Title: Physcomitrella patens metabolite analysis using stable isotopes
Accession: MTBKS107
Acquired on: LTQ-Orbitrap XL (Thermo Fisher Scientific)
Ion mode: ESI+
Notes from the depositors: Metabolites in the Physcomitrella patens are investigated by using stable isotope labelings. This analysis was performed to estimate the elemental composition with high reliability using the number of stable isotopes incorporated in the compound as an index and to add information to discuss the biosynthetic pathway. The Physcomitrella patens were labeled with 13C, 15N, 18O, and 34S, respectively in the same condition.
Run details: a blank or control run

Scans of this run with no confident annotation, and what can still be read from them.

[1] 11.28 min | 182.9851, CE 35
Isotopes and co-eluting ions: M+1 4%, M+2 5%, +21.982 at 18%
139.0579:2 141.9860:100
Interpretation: Likely inorganic or metal-containing ion.

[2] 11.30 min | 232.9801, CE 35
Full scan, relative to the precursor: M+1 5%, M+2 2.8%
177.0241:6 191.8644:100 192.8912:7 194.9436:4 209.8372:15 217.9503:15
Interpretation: Likely inorganic or metal-containing ion. This scan alone may not settle the call.

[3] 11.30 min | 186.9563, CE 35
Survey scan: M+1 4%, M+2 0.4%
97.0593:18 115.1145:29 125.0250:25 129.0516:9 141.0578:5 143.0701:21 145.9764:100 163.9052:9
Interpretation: Likely inorganic or metal-containing ion. This scan alone may not settle the call.

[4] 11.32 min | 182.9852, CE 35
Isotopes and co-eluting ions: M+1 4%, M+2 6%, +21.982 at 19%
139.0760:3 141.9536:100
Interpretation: Likely inorganic or metal-containing ion.

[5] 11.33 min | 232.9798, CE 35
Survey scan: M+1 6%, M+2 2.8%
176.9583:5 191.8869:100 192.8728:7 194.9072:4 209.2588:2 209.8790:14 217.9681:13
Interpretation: Likely inorganic or metal-containing ion.

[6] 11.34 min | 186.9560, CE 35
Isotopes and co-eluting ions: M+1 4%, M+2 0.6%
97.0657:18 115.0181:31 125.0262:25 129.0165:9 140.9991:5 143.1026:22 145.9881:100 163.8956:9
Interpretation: Likely inorganic or metal-containing ion. This scan alone may not settle the call.

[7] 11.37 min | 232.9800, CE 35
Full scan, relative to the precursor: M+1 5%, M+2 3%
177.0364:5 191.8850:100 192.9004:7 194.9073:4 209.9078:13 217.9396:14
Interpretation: Likely inorganic or metal-containing ion.

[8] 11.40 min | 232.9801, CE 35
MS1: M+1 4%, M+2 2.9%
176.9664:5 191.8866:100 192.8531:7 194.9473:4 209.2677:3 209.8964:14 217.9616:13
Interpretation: Likely inorganic or metal-containing ion.

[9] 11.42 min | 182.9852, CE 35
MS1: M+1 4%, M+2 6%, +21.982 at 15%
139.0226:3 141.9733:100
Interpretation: Likely inorganic or metal-containing ion.

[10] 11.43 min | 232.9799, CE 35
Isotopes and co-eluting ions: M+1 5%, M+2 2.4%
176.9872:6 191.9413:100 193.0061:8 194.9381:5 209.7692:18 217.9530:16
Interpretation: Likely inorganic or metal-containing ion. This scan alone may not settle the call.

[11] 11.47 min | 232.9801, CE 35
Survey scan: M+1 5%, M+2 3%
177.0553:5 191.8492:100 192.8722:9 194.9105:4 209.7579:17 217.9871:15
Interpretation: Likely inorganic or metal-containing ion. This scan alone may not settle the call.

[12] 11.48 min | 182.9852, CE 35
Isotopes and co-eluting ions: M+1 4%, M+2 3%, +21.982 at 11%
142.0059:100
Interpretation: Likely inorganic or metal-containing ion. This scan alone may not settle the call.

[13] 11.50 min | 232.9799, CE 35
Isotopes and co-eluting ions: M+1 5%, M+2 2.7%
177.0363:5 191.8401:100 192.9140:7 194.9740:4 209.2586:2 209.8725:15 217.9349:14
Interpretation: Likely inorganic or metal-containing ion. This scan alone may not settle the call.

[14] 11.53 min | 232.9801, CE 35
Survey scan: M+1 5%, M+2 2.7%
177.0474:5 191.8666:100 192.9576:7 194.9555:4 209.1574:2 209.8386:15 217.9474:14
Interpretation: Likely inorganic or metal-containing ion. This scan alone may not settle the call.

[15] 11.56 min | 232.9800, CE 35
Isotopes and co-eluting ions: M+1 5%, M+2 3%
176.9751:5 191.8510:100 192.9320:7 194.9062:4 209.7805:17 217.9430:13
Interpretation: Likely inorganic or metal-containing ion. This scan alone may not settle the call.

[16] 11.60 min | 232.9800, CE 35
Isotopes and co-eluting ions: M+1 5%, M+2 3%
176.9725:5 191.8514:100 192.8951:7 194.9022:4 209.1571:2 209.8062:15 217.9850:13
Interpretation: Likely inorganic or metal-containing ion.
